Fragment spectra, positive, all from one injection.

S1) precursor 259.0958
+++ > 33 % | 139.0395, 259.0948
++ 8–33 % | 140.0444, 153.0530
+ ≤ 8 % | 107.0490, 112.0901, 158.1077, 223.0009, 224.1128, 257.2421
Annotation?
Ion formula probably C15H15O4+. A better scan would help confirm this. RT = 219 s.
Annotated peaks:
- 259.0948: C15H15O4+ precursor
- 153.0530: C8H9O3+ loss of C7H6O
- 139.0395: C7H7O3+ loss of C8H8O
- 107.0490: C7H7O+ loss of C8H8O3

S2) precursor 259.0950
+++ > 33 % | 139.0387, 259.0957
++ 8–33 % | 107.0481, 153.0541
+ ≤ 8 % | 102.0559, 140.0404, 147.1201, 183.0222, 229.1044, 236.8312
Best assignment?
Ion formula probably C15H15O4+. A better scan would help confirm this. RT = 220 s.
Annotated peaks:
- 259.0957: C15H15O4+ precursor
- 153.0541: C8H9O3+ loss of C7H6O
- 139.0387: C7H7O3+ loss of C8H8O
- 107.0481: C7H7O+ loss of C8H8O3

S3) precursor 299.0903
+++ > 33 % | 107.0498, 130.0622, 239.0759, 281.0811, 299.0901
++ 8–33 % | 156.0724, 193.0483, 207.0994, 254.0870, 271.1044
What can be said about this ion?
Ion formula probably C17H15O5+. RT = 220 s

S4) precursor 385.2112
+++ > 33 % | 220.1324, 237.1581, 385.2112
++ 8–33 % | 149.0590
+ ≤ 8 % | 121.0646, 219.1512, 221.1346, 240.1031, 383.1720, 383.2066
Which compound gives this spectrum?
Ion formula probably C22H29N2O4+. A better scan would help confirm this. RT = 222 s.
Annotated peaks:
- 385.2112: C22H29N2O4+ precursor
- 237.1581: C13H21N2O2+ loss of C9H8O2
- 220.1324: C13H18NO2+ loss of C9H11NO2
- 149.0590: C9H9O2+
- 121.0646: C8H9O+

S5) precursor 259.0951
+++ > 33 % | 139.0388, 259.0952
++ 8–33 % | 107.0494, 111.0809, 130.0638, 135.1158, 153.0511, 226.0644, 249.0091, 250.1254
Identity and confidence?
Ion formula probably C15H15O4+. RT = 222 s.
Annotated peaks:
- 259.0952: C15H15O4+ precursor
- 139.0388: C7H7O3+ loss of C8H8O
- 111.0809: C7H11O+ loss of C8H4O3
- 107.0494: C7H7O+ loss of C8H8O3

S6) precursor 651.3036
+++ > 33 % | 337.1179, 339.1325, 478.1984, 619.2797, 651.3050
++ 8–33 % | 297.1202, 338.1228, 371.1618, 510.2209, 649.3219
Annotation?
Likely formula C34H42N4O9 ([M+H]+, ion C34H43N4O9+). Class: Tetrapyrroles and derivatives. RT = 222 s.
Candidates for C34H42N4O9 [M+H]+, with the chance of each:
- COC(=O)C1C(=O)c2c([nH]c(CC3NC(=O)C(C)=C3CCO)c2C)C1c1[nH]c(CC2NC(=O)C(CCO)=C2C)c(C)c1CCC(=O)O (in silico) 0.17
- other 0.83
Annotated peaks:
- 651.3050: C34H43N4O9+ precursor
- 371.1618: C25H23O3+
- 339.1325: C19H19N2O4+

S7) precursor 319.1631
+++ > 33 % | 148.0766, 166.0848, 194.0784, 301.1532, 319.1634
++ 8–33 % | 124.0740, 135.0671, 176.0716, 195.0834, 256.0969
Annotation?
Ion formula probably C17H23N2O4+. RT = 223 s.
Candidates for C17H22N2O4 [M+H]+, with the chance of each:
- CCc1c(Cc2[nH]c(C(=O)O)c(C)c2CC)[nH]c(C(=O)O)c1C 0.14
- other 0.86
Annotated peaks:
- 319.1634: C17H23N2O4+ precursor
- 301.1532: C17H21N2O3+ loss of H2O
- 256.0969: C15H14NO3+ loss of C2H9NO
- 194.0784: C10H12NO3+ loss of C7H11NO
- 166.0848: C9H12NO2+ loss of C8H11NO2
- 124.0740: C7H10NO+ loss of C10H13NO3

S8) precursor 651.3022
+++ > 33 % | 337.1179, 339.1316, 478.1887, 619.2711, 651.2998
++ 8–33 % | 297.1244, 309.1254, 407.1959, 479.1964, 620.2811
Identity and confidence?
Likely formula C34H42N4O9 ([M+H]+, ion C34H43N4O9+). Class: Tetrapyrroles and derivatives. A better scan would help confirm this. RT = 224 s.
Candidates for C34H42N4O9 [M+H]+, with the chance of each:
- COC(=O)C1C(=O)c2c([nH]c(CC3NC(=O)C(C)=C3CCO)c2C)C1c1[nH]c(CC2NC(=O)C(CCO)=C2C)c(C)c1CCC(=O)O (in silico) 0.14
- other 0.86
Annotated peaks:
- 651.2998: C34H43N4O9+ precursor
- 619.2711: C33H39N4O8+ loss of CH4O
- 479.1964: C23H31N2O9+ loss of C11H12N2
- 339.1316: C19H19N2O4+

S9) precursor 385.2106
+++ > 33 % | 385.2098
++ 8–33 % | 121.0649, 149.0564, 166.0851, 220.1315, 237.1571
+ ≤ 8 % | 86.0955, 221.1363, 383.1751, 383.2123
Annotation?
Ion formula probably C22H29N2O4+. RT = 224 s.
Annotated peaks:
- 385.2098: C22H29N2O4+ precursor
- 237.1571: C13H21N2O2+ loss of C9H8O2
- 220.1315: C13H18NO2+ loss of C9H11NO2
- 166.0851: C9H12NO2+
- 121.0649: C8H9O+
- 86.0955: C5H12N+

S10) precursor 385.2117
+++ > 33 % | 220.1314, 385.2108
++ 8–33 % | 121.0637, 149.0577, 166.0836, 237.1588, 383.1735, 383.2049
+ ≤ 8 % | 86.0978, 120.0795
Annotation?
Ion formula probably C22H29N2O4+. RT = 226 s.
Annotated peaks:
- 385.2108: C22H29N2O4+ precursor
- 237.1588: C13H21N2O2+ loss of C9H8O2
- 220.1314: C13H18NO2+ loss of C9H11NO2
- 149.0577: C9H9O2+
- 121.0637: C8H9O+
- 120.0795: C8H10N+

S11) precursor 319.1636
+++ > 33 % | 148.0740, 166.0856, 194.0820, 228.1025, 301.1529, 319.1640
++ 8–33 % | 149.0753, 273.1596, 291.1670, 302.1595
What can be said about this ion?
Likely formula C17H22N2O4 ([M+H]+, ion C17H23N2O4+). RT = 226 s.
Candidates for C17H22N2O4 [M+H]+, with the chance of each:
- CCc1c(Cc2[nH]c(C(=O)O)c(C)c2CC)[nH]c(C(=O)O)c1C 0.18
- other 0.82
Annotated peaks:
- 301.1529: C17H21N2O3+ loss of H2O
- 291.1670: C16H23N2O3+ loss of CO
- 273.1596: C16H21N2O2+ loss of CH2O2
- 228.1025: C14H14NO2+ loss of C3H9NO2
- 166.0856: C9H12NO2+ loss of C8H11NO2
- 148.0740: C9H10NO+ loss of C8H13NO3

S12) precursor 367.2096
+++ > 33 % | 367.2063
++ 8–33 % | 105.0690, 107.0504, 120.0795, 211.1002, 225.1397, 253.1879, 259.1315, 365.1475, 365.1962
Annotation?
Unknown. RT = 226 s

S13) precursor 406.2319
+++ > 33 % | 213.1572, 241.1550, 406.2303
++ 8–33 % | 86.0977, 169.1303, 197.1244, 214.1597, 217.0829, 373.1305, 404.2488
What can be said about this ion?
Ion formula probably C21H32N3O5+. RT = 227 s.
Annotated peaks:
- 406.2303: C21H32N3O5+ precursor
- 241.1550: C12H21N2O3+ loss of C9H11NO2
- 213.1572: C11H21N2O2+ loss of C10H11NO3

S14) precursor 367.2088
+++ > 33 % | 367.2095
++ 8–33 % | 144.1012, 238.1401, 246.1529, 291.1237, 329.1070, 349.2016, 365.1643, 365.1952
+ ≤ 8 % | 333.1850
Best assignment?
Ion formula probably C20H31O6+. A better scan would help confirm this. RT = 227 s

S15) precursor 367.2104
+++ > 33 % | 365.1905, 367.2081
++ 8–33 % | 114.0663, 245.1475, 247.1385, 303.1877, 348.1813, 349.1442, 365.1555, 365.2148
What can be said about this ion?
Ion formula probably C20H31O6+. RT = 228 s

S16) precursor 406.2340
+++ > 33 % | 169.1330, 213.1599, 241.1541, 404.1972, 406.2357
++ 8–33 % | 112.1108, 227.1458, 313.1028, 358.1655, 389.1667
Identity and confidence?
By mass alone: 112.1108 C7H14N+. RT = 229 s

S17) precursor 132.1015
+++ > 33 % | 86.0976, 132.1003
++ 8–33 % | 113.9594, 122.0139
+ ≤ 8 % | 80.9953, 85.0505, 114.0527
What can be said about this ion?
The ion is C6H14NO2+. A better scan would help confirm this. RT = 230 s

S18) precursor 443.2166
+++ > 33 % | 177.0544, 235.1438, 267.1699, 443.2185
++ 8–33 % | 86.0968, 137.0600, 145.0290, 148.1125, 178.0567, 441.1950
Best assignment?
Ion formula probably C24H31N2O6+. A better scan would help confirm this. RT = 231 s.
Annotated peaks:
- 443.2185: C24H31N2O6+ precursor
- 267.1699: C14H23N2O3+ loss of C10H8O3
- 235.1438: C13H19N2O2+
- 177.0544: C10H9O3+
- 148.1125: C10H14N+
- 145.0290: C9H5O2+
- 137.0600: C8H9O2+
- 86.0968: C5H12N+

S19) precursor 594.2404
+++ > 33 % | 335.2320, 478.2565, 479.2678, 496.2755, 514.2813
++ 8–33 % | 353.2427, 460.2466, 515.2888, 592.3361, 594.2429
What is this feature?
Ion formula probably C26H44NO10S2+. A better scan would help confirm this. RT = 234 s.
Candidates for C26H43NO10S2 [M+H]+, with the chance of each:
- Taurocholenate sulfate, CC(C=CC(=O)NCCS(=O)(=O)O)C1CCC2C3C(O)CC4CC(OS(=O)(=O)O)CCC4(C)C3CC(O)C12C 0.15
- CC(CCC(=O)NCCS(=O)(=O)O)C1CCC2C3C(O)C=C4CC(OS(=O)(=O)O)CCC4(C)C3CC(O)C12C 0.13
- other 0.72
Annotated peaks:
- 594.2429: C26H44NO10S2+ precursor
- 514.2813: C26H44NO7S+ loss of SO3
- 479.2678: C23H43O8S+ loss of C3HNO2S
- 353.2427: C24H33O2+

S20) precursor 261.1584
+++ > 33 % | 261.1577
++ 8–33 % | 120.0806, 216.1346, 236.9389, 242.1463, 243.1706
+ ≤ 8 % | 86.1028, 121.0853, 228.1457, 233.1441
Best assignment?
Ion formula probably C15H21N2O2+. RT = 235 s

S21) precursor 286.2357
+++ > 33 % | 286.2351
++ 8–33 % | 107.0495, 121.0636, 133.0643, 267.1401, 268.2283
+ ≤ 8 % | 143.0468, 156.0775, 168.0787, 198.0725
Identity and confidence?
Ion formula probably C16H32NO3+. A better scan would help confirm this. RT = 235 s

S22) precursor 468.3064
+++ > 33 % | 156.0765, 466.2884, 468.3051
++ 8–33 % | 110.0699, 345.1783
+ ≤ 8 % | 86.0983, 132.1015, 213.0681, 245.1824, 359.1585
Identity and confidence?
Ion formula probably C24H42N3O6+. A better scan would help confirm this. RT = 236 s

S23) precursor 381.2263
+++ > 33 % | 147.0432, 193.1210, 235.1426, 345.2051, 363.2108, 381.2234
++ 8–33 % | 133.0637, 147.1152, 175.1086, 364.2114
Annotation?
Ion formula probably C21H33O6+. RT = 237 s

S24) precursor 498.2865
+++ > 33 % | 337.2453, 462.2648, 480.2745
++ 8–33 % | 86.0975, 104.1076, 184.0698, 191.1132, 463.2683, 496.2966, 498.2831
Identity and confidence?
Tentatively Taurocholic acid, CC(CCC(=O)NCCS(=O)(=O)O)C1CCC2C3C(O)CC4CC(O)CCC4(C)C3CC(O)C12C or a related isomer (C26H45NO7S, [M+H-H2O]+). Class: Steroids and steroid derivatives. RT = 238 s.
Annotated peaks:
- 498.2831: C26H44NO6S+ precursor
- 480.2745: C26H42NO5S+ loss of H2O
- 462.2648: C26H40NO4S+ loss of 2 H2O
- 104.1076: C5H14NO+

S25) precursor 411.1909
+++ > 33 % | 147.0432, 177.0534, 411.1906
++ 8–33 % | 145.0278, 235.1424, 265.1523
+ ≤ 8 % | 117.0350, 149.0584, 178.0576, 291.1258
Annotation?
[M+H]+ of C23H26N2O5, probably COc1cc(C=CC(=O)NCCCCNC(=O)C=Cc2ccc(O)cc2)ccc1O. Class: Cinnamic acids and derivatives. RT = 239 s.
Candidates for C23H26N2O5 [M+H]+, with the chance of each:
- COc1cc(C=CC(=O)NCCCCNC(=O)C=Cc2ccc(O)cc2)ccc1O 0.72
- Coumaroyl feruloylputrescine, COc1cc(C=CC(=O)N(CCCCN)C(=O)C=Cc2ccc(O)cc2)ccc1O 0.04
- other 0.24
Annotated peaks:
- 411.1906: C23H27N2O5+ precursor
- 265.1523: C14H21N2O3+ loss of C9H6O2
- 235.1424: C13H19N2O2+ from *NCCCCNC(=O)C=Cc1ccc(O)cc1
- 177.0534: C10H9O3+ feruloyl acylium
- 149.0584: C9H9O2+
- 147.0432: C9H7O2+ coumaroyl acylium
- 145.0278: C9H5O2+

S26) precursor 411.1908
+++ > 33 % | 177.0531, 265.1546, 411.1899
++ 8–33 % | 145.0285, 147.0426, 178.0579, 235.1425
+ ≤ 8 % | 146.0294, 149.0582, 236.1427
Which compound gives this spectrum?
[M+H]+ of C23H26N2O5; best candidate, uncertain: COc1cc(C=CC(=O)NCCCCNC(=O)C=Cc2ccc(O)cc2)ccc1O. Class: Cinnamic acids and derivatives. RT = 240 s.
Candidates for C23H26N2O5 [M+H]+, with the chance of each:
- COc1cc(C=CC(=O)NCCCCNC(=O)C=Cc2ccc(O)cc2)ccc1O 0.70
- Coumaroyl feruloylputrescine, COc1cc(C=CC(=O)N(CCCCN)C(=O)C=Cc2ccc(O)cc2)ccc1O 0.04
- other 0.26
Annotated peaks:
- 411.1899: C23H27N2O5+ precursor
- 265.1546: C14H21N2O3+ loss of C9H6O2
- 236.1427: C17H18N+ loss of C6H9NO5
- 235.1425: C13H19N2O2+ loss of C10H8O3
- 177.0531: C10H9O3+
- 149.0582: C9H9O2+
- 147.0426: C9H7O2+
- 145.0285: C9H5O2+

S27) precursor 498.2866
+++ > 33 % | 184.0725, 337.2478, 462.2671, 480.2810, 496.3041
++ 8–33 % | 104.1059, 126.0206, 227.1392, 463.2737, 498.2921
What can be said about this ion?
Losses from the precursor: 2 H2O to 462.2671. By mass alone: 104.1059 C5H14NO+. Possible markers: 104.1059 (choline). RT = 242 s

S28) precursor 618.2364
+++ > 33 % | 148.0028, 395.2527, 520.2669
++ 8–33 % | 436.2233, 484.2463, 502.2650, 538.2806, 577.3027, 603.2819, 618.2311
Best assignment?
Ion formula probably C26H45NNaO10S2+. Class: Steroids and steroid derivatives. RT = 242 s.
Annotated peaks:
- 618.2311: C26H45NNaO10S2+ precursor
- 538.2806: C26H45NNaO7S+ loss of SO3
- 520.2669: C26H43NNaO6S+ loss of H2O4S

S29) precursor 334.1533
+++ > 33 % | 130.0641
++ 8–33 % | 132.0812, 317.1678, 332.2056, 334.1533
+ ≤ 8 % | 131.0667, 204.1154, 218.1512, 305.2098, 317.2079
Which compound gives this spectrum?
Ion formula probably C20H20N3O2+. RT = 243 s.
Annotated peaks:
- 334.1533: C20H20N3O2+ precursor
- 132.0812: C9H10N+
- 130.0641: C9H8N+

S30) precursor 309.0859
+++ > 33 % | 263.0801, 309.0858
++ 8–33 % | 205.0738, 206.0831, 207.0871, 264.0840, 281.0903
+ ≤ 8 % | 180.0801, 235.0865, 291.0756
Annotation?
[M+H]+ of C17H12N2O4, probably Flazin, O=C(O)c1cc2c([nH]c3ccccc32)c(-c2ccc(CO)o2)n1. Class: Harmala alkaloids. RT = 245 s.
Candidates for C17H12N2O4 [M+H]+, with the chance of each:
- Flazin, O=C(O)c1cc2c([nH]c3ccccc32)c(-c2ccc(CO)o2)n1 0.80
- other 0.20
Annotated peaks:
- 309.0858: C17H13N2O4+ precursor
- 291.0756: C17H11N2O3+ loss of H2O
- 281.0903: C16H13N2O3+ loss of CO
- 263.0801: C16H11N2O2+ loss of CH2O2
- 235.0865: C15H11N2O+ loss of C2H2O3
- 205.0738: C14H9N2+ loss of C3H4O4
- 180.0801: C13H10N+ loss of C4H3NO4

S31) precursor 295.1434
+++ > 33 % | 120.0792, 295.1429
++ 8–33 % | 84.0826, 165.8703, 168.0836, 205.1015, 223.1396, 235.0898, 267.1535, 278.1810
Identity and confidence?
Likely formula C18H18N2O2 ([M+H]+, ion C18H19N2O2+). RT = 247 s.
Annotated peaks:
- 295.1429: C18H19N2O2+ precursor
- 205.1015: C16H13+ loss of C2H6N2O2
- 120.0792: C8H10N+ loss of C10H9NO2

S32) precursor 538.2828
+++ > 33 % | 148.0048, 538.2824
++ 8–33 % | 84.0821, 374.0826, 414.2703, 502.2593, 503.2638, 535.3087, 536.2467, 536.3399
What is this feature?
The ion is C26H45NNaO7S+. A better scan would help confirm this. RT = 250 s

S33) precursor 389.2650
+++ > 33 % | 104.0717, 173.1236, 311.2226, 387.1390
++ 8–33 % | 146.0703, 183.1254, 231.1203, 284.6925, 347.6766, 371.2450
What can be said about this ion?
The ion is C24H37O4+. A better scan would help confirm this. Much of the strong signal is not assigned to this ion. RT = 251 s

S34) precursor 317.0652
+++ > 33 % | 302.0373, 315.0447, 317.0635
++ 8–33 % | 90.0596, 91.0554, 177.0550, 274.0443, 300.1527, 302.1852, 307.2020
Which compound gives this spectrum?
Ion formula probably C16H13O7+. Much of the strong signal is not assigned to this ion. RT = 251 s

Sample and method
Organism: Mus musculus
Instrument: maXis
Study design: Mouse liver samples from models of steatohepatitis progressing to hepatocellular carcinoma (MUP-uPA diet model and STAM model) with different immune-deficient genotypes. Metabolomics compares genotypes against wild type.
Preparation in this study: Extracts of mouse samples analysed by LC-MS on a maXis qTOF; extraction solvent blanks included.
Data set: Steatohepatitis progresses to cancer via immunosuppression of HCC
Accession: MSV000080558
